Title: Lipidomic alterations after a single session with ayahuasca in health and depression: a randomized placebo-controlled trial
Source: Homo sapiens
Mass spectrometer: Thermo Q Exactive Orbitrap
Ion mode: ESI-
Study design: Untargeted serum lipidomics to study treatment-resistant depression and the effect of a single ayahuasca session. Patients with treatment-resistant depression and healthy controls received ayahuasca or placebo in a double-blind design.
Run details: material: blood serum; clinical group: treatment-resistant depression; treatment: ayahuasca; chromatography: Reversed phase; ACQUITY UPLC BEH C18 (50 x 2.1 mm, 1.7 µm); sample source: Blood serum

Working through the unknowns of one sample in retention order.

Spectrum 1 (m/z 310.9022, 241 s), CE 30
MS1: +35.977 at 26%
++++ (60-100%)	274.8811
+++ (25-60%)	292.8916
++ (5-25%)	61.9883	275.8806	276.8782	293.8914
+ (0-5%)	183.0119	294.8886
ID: Reads as inorganic or metal-containing ion. Estimated probability 0.80.

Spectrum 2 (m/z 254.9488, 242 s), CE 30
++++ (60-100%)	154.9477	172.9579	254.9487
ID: Reads as inorganic or metal-containing ion. A better scan would help confirm this. Estimated probability 0.78. The spectrum may be mixed.

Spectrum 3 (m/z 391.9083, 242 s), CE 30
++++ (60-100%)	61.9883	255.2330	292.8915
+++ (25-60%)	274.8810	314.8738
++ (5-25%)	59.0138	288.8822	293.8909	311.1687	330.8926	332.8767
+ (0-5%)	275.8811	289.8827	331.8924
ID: Reads as inorganic or metal-containing ion. Estimated probability 0.80.
